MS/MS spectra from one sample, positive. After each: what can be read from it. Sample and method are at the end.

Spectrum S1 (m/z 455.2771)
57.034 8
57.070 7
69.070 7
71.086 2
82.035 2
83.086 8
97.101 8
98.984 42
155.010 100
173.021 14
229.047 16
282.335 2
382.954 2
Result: Tentatively the lipid LPG O-15:1 (C21H43O8P, [M+H]+). It comes off at 6.2 min.
Assigned peaks: 57.034 = C3H5O+; 57.070 = C4H9+; 69.070 = C5H9+; 83.086 = C6H11+; 97.101 = C7H13+; 98.984 = H4O4P+; 155.010 = C3H8O5P+; 173.021 = C3H10O6P+; 229.047 = C6H14O7P+

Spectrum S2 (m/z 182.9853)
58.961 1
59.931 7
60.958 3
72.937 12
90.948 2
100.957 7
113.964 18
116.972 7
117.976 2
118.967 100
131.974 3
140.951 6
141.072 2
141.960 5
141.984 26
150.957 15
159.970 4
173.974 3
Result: Likely inorganic or metal-containing ion. It comes off at 6.2 min.

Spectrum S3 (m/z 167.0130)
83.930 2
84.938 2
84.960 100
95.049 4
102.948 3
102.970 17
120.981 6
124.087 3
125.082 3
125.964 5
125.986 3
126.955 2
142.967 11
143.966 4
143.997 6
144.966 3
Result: Likely inorganic or metal-containing ion. It comes off at 6.2 min.

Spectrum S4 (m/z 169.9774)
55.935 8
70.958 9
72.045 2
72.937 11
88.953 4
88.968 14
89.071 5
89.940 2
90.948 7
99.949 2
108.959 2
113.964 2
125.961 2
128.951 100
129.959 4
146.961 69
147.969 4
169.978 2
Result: Likely inorganic or metal-containing ion. It comes off at 6.2 min.

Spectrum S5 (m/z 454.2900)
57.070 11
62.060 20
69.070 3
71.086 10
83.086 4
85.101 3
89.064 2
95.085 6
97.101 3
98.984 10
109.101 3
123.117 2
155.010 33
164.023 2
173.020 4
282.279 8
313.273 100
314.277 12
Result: Low-mass fragments fit 95.085 C7H11+, 71.086 C5H11+, 62.060 C2H8NO+, 57.070 C4H9+. It comes off at 6.2 min.

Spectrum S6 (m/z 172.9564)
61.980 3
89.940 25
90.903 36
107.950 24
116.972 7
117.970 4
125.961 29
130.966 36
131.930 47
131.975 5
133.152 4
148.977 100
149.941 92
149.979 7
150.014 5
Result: Likely inorganic or metal-containing ion. It comes off at 6.3 min.

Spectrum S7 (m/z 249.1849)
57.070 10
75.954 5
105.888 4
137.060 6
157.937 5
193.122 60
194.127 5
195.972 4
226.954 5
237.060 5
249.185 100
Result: Ion C16H25O2+, likely [M+H]+ of C16H24O2; structure open. A better scan would help confirm this. It comes off at 6.3 min.
Candidates for C16H24O2 [M+H]+, with the chance of each: 3',5'-Bis(tert-butyl)-4'-hydroxyacetophenone, CC(=O)c1cc(C(C)(C)C)c(O)c(C(C)(C)C)c1: 0.24; something else: 0.76
Assigned peaks: 57.070 = C4H9+; 137.060 = C8H9O2+; 193.122 = C12H17O2+ (C4H8 lost); 249.185 = C16H25O2+ precursor

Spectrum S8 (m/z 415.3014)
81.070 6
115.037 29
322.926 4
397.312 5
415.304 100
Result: Tentative composition C21H44NaO6+. A better scan would help confirm this. It comes off at 6.4 min.
Assigned peaks: 81.070 = C6H9+; 115.037 = C3H8NaO3+; 415.304 = C21H44NaO6+ precursor

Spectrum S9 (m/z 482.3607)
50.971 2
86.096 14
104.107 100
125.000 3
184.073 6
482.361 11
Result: Probably LPC O-16:0, C24H52NO6P, as [M+H]+. It comes off at 6.4 min.
Assigned peaks: 86.096 = C5H12N+; 104.107 = C5H14NO+; 184.073 = C5H15NO4P+; 482.361 = C24H53NO6P+ precursor

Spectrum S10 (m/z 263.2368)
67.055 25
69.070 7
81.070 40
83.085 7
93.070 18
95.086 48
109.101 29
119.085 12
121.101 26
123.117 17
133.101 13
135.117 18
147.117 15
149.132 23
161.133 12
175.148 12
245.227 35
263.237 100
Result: The ion is C18H31O+. It comes off at 6.4 min.
Assigned peaks: 67.055 = C5H7+; 69.070 = C5H9+; 81.070 = C6H9+; 83.085 = C6H11+; 93.070 = C7H9+; 95.086 = C7H11+; 109.101 = C8H13+; 119.085 = C9H11+; 121.101 = C9H13+; 123.117 = C9H15+; 133.101 = C10H13+; 135.117 = C10H15+; 147.117 = C11H15+; 149.132 = C11H17+; 161.133 = C12H17+; 175.148 = C13H19+ (C5H12O lost); 245.227 = C18H29+ (H2O lost); 263.237 = C18H31O+ precursor

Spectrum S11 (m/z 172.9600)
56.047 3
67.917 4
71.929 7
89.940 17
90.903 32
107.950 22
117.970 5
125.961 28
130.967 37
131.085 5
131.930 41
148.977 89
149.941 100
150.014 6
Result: Likely inorganic or metal-containing ion. It comes off at 6.5 min.

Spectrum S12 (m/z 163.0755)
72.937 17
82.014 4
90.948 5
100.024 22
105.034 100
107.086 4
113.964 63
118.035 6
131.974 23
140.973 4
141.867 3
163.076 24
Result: The ion is C10H11O2+. It comes off at 6.5 min.

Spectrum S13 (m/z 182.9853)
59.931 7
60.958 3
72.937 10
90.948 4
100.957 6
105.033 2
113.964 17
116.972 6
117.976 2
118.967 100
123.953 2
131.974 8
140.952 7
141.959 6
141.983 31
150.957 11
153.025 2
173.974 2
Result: Likely inorganic or metal-containing ion. It comes off at 6.5 min.

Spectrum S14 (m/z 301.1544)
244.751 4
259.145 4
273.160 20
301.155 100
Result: Ion C17H21N2O3+, likely [M+H]+ of C17H20N2O3; structure open. It comes off at 6.6 min.
Assigned peaks: 259.145 = C15H19N2O2+ (C2H2O lost); 273.160 = C16H21N2O2+ (CO lost); 301.155 = C17H21N2O3+ precursor

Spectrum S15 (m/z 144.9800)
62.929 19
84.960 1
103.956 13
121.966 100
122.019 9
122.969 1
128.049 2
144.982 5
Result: Likely inorganic or metal-containing ion. It comes off at 6.6 min.

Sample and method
Species: Rattus
Acquired on: Q Exactive
Preparation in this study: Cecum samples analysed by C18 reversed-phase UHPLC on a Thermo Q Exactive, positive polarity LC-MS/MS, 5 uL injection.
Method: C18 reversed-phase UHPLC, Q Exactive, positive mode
Material: cecum
Study: SEED - Rat Cecum
